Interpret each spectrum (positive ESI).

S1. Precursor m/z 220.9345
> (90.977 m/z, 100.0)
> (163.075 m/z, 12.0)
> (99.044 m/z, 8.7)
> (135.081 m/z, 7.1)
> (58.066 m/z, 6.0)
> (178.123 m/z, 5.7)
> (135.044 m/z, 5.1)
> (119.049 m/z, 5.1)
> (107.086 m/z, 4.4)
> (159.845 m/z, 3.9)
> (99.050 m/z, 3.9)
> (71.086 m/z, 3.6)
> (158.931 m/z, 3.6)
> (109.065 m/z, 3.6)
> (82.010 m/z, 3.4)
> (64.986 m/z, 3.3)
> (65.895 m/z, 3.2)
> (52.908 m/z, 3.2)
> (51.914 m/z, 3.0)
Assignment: Reads as inorganic or metal-containing ion. Estimated probability 0.80. Observed at 250 s.

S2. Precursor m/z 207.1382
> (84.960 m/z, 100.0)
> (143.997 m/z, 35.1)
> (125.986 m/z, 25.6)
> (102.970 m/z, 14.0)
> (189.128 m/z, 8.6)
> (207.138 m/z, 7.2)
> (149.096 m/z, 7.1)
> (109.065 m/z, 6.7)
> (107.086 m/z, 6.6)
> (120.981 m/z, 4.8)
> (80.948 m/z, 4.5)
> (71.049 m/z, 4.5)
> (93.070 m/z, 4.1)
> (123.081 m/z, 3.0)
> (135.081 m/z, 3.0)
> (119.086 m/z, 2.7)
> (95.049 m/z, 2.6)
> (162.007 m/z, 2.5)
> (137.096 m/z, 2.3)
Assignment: Tentative composition C13H19O2+. A better scan would help confirm this. Much of the strong signal is not assigned to this ion. Observed at 248 s.

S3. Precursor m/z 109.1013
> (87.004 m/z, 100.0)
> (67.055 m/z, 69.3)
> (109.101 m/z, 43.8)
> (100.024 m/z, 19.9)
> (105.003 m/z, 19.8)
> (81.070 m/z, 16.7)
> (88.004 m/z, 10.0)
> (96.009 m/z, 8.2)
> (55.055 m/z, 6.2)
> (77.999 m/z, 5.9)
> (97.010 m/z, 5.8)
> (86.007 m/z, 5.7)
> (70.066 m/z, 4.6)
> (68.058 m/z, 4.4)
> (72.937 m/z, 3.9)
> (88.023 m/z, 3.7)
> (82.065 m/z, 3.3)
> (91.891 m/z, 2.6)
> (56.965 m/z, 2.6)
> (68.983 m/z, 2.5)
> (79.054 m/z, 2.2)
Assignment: Ion formula C8H13+; adduct and structure open. A better scan would help confirm this. Observed at 248 s.

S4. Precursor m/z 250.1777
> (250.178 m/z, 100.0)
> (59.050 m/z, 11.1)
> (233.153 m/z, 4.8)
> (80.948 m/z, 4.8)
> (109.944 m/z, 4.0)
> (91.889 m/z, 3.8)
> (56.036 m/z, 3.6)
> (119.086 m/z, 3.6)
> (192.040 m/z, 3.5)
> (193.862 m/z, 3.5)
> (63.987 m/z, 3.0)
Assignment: Ion formula C13H25NNaO2+; adduct and structure open. This ion alone may not settle the call. Observed at 247 s.

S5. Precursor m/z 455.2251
> (455.225 m/z, 100.0) (C21H36NaO9+ (precursor))
> (211.095 m/z, 34.5) (C9H16NaO4+)
> (267.120 m/z, 27.2) (C12H20NaO5+)
> (97.101 m/z, 12.7) (C7H13+)
> (99.044 m/z, 11.4) (C5H7O2+)
> (125.096 m/z, 9.8) (C8H13O+)
> (180.810 m/z, 8.6)
> (107.086 m/z, 8.5) (C8H11+)
> (107.095 m/z, 7.1)
> (200.183 m/z, 6.9)
> (56.076 m/z, 6.1)
Assignment: Tentative composition C21H36NaO9+. Estimated probability 0.73. Observed at 240 s.

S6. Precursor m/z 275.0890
> (275.089 m/z, 100.0) (C13H16NaO5+ (precursor))
> (141.091 m/z, 26.5) (C8H13O2+)
> (97.065 m/z, 15.7) (C6H9O+)
> (123.081 m/z, 10.3) (C8H11O+)
> (81.070 m/z, 7.4) (C6H9+)
> (80.948 m/z, 5.9)
> (95.086 m/z, 5.6) (C7H11+)
> (90.976 m/z, 5.3)
> (151.075 m/z, 4.6) (C9H11O2+)
> (121.101 m/z, 3.7) (C9H13+)
> (107.086 m/z, 3.6) (C8H11+)
> (97.101 m/z, 3.5) (C7H13+)
> (85.065 m/z, 3.3) (C5H9O+)
> (71.049 m/z, 3.2) (C4H7O+)
> (116.052 m/z, 2.9)
> (135.081 m/z, 2.9) (C9H11O+)
> (157.083 m/z, 2.9)
> (67.054 m/z, 2.8) (C5H7+)
> (203.947 m/z, 2.5)
> (57.956 m/z, 2.4)
> (61.086 m/z, 2.4)
> (57.925 m/z, 2.3)
> (84.892 m/z, 2.3)
Assignment: C13H16NaO5+; most likely C13H16O5 as [M+Na]+. No structure assigned. A better scan would help confirm this. Estimated probability 0.75. Observed at 240 s.

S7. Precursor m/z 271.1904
> (59.050 m/z, 100.0) (C3H7O+)
> (93.070 m/z, 28.5) (C7H9+)
> (90.977 m/z, 22.2)
> (95.086 m/z, 9.3) (C7H11+)
> (83.086 m/z, 8.7) (C6H11+)
> (81.070 m/z, 8.4) (C6H9+)
> (111.081 m/z, 8.4) (C7H11O+)
> (150.063 m/z, 7.5)
> (91.054 m/z, 7.1) (C7H7+)
> (69.070 m/z, 6.8) (C5H9+)
> (97.101 m/z, 6.7) (C7H13+)
> (217.195 m/z, 6.6)
> (85.065 m/z, 5.9) (C5H9O+)
> (149.060 m/z, 5.5) (C9H9O2+)
> (107.086 m/z, 5.3) (C8H11+)
> (109.101 m/z, 5.3) (C8H13+)
> (111.117 m/z, 5.3) (C8H15+)
> (133.102 m/z, 5.3) (C10H13+)
> (55.055 m/z, 4.8) (C4H7+)
> (151.112 m/z, 4.4) (C10H15O+)
> (67.055 m/z, 4.1) (C5H7+)
> (125.096 m/z, 3.9)
> (60.053 m/z, 3.7)
> (87.044 m/z, 3.5)
> (127.076 m/z, 2.9)
> (149.133 m/z, 2.7)
> (175.149 m/z, 2.7)
> (121.102 m/z, 2.7)
Assignment: C15H27O4+; most likely C15H26O4 as [M+H]+. No structure assigned. Estimated probability 0.89. Observed at 242 s.

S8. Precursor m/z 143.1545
> (100.112 m/z, 100.0) (C6H14N+ (C2H5N lost))
> (114.115 m/z, 83.2)
> (84.960 m/z, 42.3)
> (72.081 m/z, 36.6) (C4H10N+ (C4H9N lost))
> (121.966 m/z, 30.0)
> (143.154 m/z, 15.9) (C8H19N2+ (precursor))
> (120.024 m/z, 12.7)
> (85.076 m/z, 9.6) (C4H9N2+ (C4H10 lost))
> (103.956 m/z, 9.5)
> (102.970 m/z, 7.9)
> (79.018 m/z, 7.3)
> (98.096 m/z, 7.0) (C6H12N+ (C2H7N lost))
> (101.115 m/z, 6.5)
> (115.119 m/z, 5.2)
> (86.096 m/z, 5.1) (C5H12N+ (C3H7N lost))
> (55.055 m/z, 4.6) (C4H7+ (C4H12N2 lost))
> (98.060 m/z, 4.5)
> (73.029 m/z, 4.5)
> (71.049 m/z, 4.3)
> (62.929 m/z, 4.1)
> (107.086 m/z, 4.1)
> (122.019 m/z, 4.0)
> (120.981 m/z, 3.8)
> (85.065 m/z, 3.6)
> (101.071 m/z, 3.6)
> (125.096 m/z, 3.1)
> (113.107 m/z, 3.0)
> (126.128 m/z, 2.7)
Assignment: C8H19N2+; most likely C8H18N2 as [M+H]+. No structure assigned. Estimated probability 0.73. Observed at 252 s.

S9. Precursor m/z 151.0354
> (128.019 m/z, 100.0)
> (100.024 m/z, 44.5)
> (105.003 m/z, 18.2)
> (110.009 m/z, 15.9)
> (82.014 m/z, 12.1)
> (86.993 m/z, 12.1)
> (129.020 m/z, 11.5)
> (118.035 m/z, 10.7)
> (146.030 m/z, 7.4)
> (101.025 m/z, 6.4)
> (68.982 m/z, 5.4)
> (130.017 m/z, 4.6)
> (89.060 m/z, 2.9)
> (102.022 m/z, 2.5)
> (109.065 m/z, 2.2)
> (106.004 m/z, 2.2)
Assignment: Reads as magnesium adduct ion (MgC5H7N2O2+). Estimated probability 0.79. Observed at 237 s.

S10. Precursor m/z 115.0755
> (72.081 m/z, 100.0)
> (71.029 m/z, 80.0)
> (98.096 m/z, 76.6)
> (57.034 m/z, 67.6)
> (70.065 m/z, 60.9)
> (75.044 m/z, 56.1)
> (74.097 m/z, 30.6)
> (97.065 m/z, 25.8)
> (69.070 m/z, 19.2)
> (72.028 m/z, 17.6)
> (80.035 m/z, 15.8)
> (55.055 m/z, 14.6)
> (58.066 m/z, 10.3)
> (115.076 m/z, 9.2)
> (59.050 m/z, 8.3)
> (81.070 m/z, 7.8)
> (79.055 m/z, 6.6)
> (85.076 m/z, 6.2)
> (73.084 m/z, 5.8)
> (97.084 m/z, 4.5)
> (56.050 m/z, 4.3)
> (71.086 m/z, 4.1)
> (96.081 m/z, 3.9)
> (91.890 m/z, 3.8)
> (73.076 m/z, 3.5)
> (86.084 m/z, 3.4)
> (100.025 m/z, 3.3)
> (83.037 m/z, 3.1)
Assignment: Neutral losses: H2O to 97.065, CH2O2 to 69.070, C2H4O2 to 55.055. Fragments with one fitting formula: 97.065 C6H9O+, 85.076 C4H9N2+, 81.070 C6H9+, 75.044 C3H7O2+, 70.065 C4H8N+, 69.070 C5H9+, 59.050 C3H7O+, 58.066 C3H8N+, 57.034 C3H5O+, 55.055 C4H7+. Possible markers: 70.065 (proline immonium). Observed at 244 s.

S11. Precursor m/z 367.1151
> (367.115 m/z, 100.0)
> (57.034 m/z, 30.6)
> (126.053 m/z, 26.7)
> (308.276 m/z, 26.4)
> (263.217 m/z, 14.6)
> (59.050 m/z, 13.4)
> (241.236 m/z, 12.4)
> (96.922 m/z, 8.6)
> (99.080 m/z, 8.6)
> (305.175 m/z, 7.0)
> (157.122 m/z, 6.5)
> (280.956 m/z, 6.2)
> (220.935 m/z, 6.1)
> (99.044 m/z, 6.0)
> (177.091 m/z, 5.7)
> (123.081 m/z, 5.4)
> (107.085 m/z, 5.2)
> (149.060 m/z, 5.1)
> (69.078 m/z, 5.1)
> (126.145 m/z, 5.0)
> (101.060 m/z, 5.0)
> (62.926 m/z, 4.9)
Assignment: Tentative composition C19H20NaO6+. Observed at 252 s.

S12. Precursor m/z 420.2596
> (227.128 m/z, 100.0) (C12H19O4+)
> (95.086 m/z, 69.5) (C7H11+)
> (385.222 m/z, 55.8) (C20H33O7+ (H2O + NH3 lost))
> (245.139 m/z, 47.8) (C12H21O5+)
> (125.096 m/z, 39.8) (C8H13O+)
> (90.977 m/z, 26.5)
> (189.112 m/z, 25.9) (C9H17O4+)
> (80.948 m/z, 25.4)
> (97.101 m/z, 20.4) (C7H13+)
> (215.128 m/z, 19.3) (C11H19O4+)
> (141.091 m/z, 15.7) (C8H13O2+)
> (171.102 m/z, 14.4) (C9H15O3+)
> (213.112 m/z, 13.4) (C11H17O4+)
> (216.923 m/z, 12.7)
> (158.964 m/z, 11.9)
> (123.081 m/z, 11.0) (C8H11O+)
> (96.089 m/z, 10.5)
> (55.055 m/z, 10.0) (C4H7+)
> (386.224 m/z, 9.6)
> (109.101 m/z, 8.8) (C8H13+)
> (149.060 m/z, 8.6) (C9H9O2+)
> (81.070 m/z, 8.3) (C6H9+)
> (228.131 m/z, 8.2)
> (229.144 m/z, 7.6) (C12H21O4+)
> (83.086 m/z, 7.4) (C6H11+)
> (193.866 m/z, 7.2)
> (306.208 m/z, 7.1)
> (218.820 m/z, 7.0)
Assignment: Tentative composition C20H38NO8+. Observed at 237 s.

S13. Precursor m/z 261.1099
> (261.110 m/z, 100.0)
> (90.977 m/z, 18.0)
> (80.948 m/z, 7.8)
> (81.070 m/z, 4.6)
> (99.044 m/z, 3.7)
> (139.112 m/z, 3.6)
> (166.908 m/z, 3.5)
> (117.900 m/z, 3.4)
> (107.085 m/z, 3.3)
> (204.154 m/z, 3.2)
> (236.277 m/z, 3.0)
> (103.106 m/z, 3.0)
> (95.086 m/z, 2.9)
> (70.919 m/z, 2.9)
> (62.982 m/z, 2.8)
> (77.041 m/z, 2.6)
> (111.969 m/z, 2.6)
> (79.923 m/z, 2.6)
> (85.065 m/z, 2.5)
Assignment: Ion formula C13H18NaO4+; adduct and structure open. This ion alone may not settle the call. Observed at 244 s.

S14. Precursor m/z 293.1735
> (90.977 m/z, 100.0)
> (95.086 m/z, 60.4) (C7H11+)
> (293.172 m/z, 35.6) (C17H25O4+ (precursor))
> (158.964 m/z, 35.1)
> (123.042 m/z, 34.9)
> (93.070 m/z, 20.2) (C7H9+)
> (123.081 m/z, 19.2) (C8H11O+)
> (147.117 m/z, 15.9) (C11H15+)
> (107.086 m/z, 14.9) (C8H11+)
> (155.107 m/z, 14.9) (C9H15O2+)
> (111.081 m/z, 13.1) (C7H11O+)
> (127.112 m/z, 12.5) (C8H15O+)
> (101.060 m/z, 12.5) (C5H9O2+)
> (275.200 m/z, 11.7)
> (226.951 m/z, 11.2)
> (171.138 m/z, 10.5) (C10H19O2+)
> (80.948 m/z, 10.3)
> (81.070 m/z, 10.2) (C6H9+)
> (91.054 m/z, 10.2) (C7H7+)
> (165.091 m/z, 9.8) (C10H13O2+)
> (109.102 m/z, 8.7) (C8H13+)
> (163.112 m/z, 8.5) (C11H15O+)
> (109.065 m/z, 8.5) (C7H9O+)
> (133.101 m/z, 8.4) (C10H13+)
> (189.128 m/z, 8.1) (C13H17O+)
> (99.044 m/z, 7.9) (C5H7O2+)
> (71.086 m/z, 7.6) (C5H11+)
> (96.089 m/z, 7.6)
Assignment: Tentative composition C17H25O4+. This ion alone may not settle the call. Estimated probability 0.65. Observed at 242 s.

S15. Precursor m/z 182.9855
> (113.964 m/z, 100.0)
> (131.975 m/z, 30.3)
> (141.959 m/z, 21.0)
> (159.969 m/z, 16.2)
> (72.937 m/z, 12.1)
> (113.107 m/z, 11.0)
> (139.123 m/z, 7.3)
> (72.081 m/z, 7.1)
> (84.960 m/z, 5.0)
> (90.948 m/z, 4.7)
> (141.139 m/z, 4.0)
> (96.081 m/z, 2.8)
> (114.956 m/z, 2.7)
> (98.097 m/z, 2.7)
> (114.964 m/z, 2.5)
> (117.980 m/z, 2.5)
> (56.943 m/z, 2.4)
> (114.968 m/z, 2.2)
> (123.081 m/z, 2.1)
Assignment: Reads as inorganic or metal-containing ion. Estimated probability 0.80. Observed at 247 s.

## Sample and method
Sample origin: Homo sapiens
Instrument: Q Exactive
Study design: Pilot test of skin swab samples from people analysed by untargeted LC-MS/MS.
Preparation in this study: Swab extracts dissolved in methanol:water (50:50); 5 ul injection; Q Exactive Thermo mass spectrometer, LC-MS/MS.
Extract: methanol:water (50:50)
Material: skin swab
Method: Q Exactive, LC-MS/MS
Project: CMI Loreal pilot swab samples test
